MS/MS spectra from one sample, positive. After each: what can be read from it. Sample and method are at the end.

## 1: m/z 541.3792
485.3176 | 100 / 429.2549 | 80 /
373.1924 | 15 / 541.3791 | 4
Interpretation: Best ion formula, uncertain: C34H54O3P+. Observed at 49.4 min.
Peak formulas, by exact mass: 373.1924 = C22H30O3P+ | 429.2549 = C26H38O3P+ | 485.3176 = C30H46O3P+ (C4H8 lost) | 541.3791 = precursor

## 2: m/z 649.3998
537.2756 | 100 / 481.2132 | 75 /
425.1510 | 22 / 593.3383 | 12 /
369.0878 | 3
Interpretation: Tentative formulas, best first: C40H58O5P+ (100% of fragment height). Neutral losses: C4H8 to 593.3383. Observed at 49.4 min.

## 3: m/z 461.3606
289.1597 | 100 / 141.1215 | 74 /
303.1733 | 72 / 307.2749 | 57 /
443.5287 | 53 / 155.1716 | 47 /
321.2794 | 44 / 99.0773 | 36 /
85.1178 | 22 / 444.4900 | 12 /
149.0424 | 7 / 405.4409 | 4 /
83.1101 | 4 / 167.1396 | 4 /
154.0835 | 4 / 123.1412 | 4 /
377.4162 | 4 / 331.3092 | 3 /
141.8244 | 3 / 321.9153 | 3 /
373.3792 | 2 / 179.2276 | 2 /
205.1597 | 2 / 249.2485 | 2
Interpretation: Ion formula C29H49O4+; adduct and structure open. This scan alone may not settle the call. Some main peaks are unassigned, so the spectrum may be mixed. Observed at 49.5 min.

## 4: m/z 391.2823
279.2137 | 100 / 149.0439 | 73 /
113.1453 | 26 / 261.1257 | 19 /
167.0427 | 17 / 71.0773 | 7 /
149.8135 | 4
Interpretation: Reads as siloxane background ion. Observed at 49.6 min.

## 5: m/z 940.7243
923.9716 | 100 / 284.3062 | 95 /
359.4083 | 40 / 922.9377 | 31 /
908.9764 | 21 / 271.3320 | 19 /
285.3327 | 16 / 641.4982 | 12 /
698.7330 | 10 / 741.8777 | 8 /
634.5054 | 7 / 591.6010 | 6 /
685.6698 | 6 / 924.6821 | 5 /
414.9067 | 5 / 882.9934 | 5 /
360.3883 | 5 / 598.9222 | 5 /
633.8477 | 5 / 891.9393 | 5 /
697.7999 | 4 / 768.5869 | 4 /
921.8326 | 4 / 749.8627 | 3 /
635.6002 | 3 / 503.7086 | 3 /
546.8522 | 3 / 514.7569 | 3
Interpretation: Ion formula C50H102NO14+; adduct and structure open. This scan alone may not settle the call. Some main peaks are unassigned, so the spectrum may be mixed. Observed at 49.6 min.

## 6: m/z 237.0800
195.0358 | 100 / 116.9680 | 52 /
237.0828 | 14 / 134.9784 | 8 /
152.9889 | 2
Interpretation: Reads as calcium adduct ion (CaC8H21O3S+). Observed at 49.6 min.

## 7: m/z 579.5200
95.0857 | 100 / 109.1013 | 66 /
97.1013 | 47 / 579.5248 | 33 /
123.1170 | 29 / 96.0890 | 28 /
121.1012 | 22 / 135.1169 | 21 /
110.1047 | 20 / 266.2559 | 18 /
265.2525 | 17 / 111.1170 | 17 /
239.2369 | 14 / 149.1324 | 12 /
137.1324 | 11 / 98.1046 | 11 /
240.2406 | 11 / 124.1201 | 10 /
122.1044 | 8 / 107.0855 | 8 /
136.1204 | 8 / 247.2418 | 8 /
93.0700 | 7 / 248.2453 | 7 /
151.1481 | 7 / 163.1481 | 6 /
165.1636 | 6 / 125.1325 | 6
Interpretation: By mass alone: 165.1636 C12H21+, 163.1481 C12H19+, 151.1481 C11H19+, 149.1324 C11H17+, 137.1324 C10H17+, 135.1169 C10H15+, 125.1325 C9H17+, 123.1170 C9H15+, 121.1012 C9H13+, 111.1170 C8H15+, 109.1013 C8H13+, 107.0855 C8H11+, 97.1013 C7H13+, 95.0857 C7H11+, 93.0700 C7H9+. Observed at 49.8 min.

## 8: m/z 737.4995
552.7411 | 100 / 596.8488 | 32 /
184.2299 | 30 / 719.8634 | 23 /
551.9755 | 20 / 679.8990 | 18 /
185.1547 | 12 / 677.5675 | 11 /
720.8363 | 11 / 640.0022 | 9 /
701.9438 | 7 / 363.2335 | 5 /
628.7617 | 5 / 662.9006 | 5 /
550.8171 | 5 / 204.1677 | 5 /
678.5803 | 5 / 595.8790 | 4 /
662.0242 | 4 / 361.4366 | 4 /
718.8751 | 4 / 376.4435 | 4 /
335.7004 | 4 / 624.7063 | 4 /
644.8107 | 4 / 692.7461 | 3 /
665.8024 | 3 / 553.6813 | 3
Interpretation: Best ion formula, uncertain: C37H74N2O10P+. This scan alone may not settle the call. Some main peaks are unassigned, so the spectrum may be mixed. Observed at 49.9 min.

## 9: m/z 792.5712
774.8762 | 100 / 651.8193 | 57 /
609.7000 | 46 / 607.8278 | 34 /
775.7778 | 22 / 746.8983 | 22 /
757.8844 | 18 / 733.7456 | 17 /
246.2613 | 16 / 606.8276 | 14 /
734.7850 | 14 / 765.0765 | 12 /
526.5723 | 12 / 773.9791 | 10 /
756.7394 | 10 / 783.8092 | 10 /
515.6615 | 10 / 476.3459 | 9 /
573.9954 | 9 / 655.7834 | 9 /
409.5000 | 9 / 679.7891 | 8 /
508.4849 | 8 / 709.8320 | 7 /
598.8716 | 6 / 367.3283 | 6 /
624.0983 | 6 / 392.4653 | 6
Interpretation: Best ion formula, uncertain: C42H83NO10P+. Some main peaks are unassigned, so the spectrum may be mixed. Observed at 49.9 min.

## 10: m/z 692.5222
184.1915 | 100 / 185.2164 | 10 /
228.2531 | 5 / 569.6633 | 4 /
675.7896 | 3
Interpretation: Ion formula C37H75NO8P+; adduct and structure open. This scan alone may not settle the call. Some main peaks are unassigned, so the spectrum may be mixed. Observed at 50.0 min.

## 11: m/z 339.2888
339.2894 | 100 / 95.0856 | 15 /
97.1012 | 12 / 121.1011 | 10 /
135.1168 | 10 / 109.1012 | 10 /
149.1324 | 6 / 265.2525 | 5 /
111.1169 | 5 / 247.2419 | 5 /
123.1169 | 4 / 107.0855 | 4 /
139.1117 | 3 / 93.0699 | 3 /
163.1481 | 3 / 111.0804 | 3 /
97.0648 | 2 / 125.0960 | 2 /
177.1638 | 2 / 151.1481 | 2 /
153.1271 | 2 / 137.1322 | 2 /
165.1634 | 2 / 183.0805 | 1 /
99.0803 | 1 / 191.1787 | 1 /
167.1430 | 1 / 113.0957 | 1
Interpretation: Likely formula C21H40O4 ([M+H-H2O]+, ion C21H39O3+). Observed at 50.1 min.
Peak formulas, by exact mass: 93.0699 = C7H9+ | 95.0856 = C7H11+ | 97.0648 = C6H9O+ | 97.1012 = C7H13+ | 99.0803 = C6H11O+ | 107.0855 = C8H11+ | 109.1012 = C8H13+ | 111.0804 = C7H11O+ | 111.1169 = C8H15+ | 113.0957 = C7H13O+ | 121.1011 = C9H13+ | 123.1169 = C9H15+ | 125.0960 = C8H13O+ | 135.1168 = C10H15+ | 137.1322 = C10H17+ | 139.1117 = C9H15O+ | 149.1324 = C11H17+ | 151.1481 = C11H19+ | 153.1271 = C10H17O+ | 163.1481 = C12H19+ | 165.1634 = C12H21+ | 167.1430 = C11H19O+ | 177.1638 = C13H21+ | 191.1787 = C14H23+ | 247.2419 = C18H31+ (C3H8O3 lost) | 265.2525 = C18H33O+ (C3H6O2 lost) | 339.2894 = precursor

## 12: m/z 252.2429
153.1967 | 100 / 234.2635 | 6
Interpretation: Ion formula C15H30N3+; adduct and structure open. This scan alone may not settle the call. Some main peaks are unassigned, so the spectrum may be mixed. Observed at 50.1 min.

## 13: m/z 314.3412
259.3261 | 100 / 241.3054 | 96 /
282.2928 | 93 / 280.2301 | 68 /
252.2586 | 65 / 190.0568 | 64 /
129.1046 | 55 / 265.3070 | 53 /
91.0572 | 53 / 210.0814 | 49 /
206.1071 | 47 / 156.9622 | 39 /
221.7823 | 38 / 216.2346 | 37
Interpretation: Best ion formula, uncertain: C20H44NO+. This scan alone may not settle the call. Some main peaks are unassigned, so the spectrum may be mixed. Observed at 50.1 min.

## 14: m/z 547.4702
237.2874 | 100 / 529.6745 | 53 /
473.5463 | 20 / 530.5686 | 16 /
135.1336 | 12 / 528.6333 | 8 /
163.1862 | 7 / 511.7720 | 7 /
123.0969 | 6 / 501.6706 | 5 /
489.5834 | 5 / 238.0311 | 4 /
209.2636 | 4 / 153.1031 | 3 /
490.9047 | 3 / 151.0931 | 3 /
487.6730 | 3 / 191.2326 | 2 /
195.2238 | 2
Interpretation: Ion formula C35H63O4+; adduct and structure open. This scan alone may not settle the call. Observed at 50.3 min.

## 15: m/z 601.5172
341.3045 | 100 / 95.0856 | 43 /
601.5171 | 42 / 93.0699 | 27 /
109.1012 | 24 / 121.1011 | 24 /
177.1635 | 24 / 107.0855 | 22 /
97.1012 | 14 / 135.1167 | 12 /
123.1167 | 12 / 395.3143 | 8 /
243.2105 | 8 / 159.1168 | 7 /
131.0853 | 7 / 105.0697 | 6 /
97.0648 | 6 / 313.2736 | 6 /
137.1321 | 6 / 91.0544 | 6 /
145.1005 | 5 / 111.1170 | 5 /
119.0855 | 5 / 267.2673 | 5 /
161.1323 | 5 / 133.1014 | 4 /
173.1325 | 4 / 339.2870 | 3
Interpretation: Best ion formula, uncertain: C39H69O4+. Observed at 50.3 min.
Peak formulas, by exact mass: 91.0544 = C7H7+ | 93.0699 = C7H9+ | 95.0856 = C7H11+ | 97.0648 = C6H9O+ | 97.1012 = C7H13+ | 105.0697 = C8H9+ | 107.0855 = C8H11+ | 109.1012 = C8H13+ | 111.1170 = C8H15+ | 119.0855 = C9H11+ | 121.1011 = C9H13+ | 123.1167 = C9H15+ | 131.0853 = C10H11+ | 135.1167 = C10H15+ | 137.1321 = C10H17+ | 145.1005 = C11H13+ | 159.1168 = C12H15+ | 161.1323 = C12H17+ | 177.1635 = C13H21+ | 243.2105 = C18H27+ | 267.2673 = C18H35O+ | 313.2736 = C19H37O3+ | 341.3045 = C21H41O3+ | 395.3143 = C24H43O4+ | 601.5171 = precursor

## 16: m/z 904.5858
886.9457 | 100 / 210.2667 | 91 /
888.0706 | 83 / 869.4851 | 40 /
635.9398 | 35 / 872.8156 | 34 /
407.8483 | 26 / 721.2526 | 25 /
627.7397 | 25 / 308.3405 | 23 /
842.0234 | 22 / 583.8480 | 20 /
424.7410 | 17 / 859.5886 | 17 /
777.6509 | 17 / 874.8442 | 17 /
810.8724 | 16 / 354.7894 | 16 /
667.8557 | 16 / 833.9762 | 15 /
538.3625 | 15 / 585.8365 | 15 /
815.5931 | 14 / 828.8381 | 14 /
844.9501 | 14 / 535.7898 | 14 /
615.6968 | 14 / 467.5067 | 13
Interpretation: Best ion formula, uncertain: C47H87NO13P+. Another ion of the same compound would help confirm this. Some main peaks are unassigned, so the spectrum may be mixed. Observed at 50.3 min.

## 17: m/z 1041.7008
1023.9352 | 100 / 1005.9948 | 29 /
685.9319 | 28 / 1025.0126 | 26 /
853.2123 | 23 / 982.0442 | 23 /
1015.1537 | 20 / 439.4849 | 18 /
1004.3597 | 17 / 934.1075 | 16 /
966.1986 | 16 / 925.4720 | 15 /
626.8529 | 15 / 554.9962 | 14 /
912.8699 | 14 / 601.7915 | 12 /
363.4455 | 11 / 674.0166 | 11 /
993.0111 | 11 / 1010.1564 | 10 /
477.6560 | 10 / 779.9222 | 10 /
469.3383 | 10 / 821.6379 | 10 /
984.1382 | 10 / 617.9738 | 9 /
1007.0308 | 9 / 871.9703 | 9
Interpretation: Best ion formula, uncertain: C52H101N2O18+. Another ion of the same compound would help confirm this. Some main peaks are unassigned, so the spectrum may be mixed. Observed at 50.3 min.

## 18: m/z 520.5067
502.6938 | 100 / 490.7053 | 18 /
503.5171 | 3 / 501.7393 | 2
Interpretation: Best ion formula, uncertain: C34H66NO2+. Some main peaks are unassigned, so the spectrum may be mixed. Observed at 50.3 min.

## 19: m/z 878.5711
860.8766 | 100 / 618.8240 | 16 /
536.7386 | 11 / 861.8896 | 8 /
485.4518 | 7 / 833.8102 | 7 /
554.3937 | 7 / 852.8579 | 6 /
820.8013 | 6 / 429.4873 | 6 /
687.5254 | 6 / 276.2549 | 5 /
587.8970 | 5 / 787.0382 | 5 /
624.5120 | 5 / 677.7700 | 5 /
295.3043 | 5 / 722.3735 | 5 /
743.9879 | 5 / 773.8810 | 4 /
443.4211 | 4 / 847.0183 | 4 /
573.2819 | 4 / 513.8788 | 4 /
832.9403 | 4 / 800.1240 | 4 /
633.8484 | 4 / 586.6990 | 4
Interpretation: Best ion formula, uncertain: C45H85NO13P+. Another ion of the same compound would help confirm this. Some main peaks are unassigned, so the spectrum may be mixed. Observed at 50.4 min.

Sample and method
Organism or sample type: Homo sapiens
Acquired on: LTQ Orbitrap Velos
This injection: method: lipidomics LC-MS/MS positive mode, HSS T3 column, LTQ Orbitrap Velos; treatment: mock infection; material: primary human airway epithelial cells; time: 48 h
Title: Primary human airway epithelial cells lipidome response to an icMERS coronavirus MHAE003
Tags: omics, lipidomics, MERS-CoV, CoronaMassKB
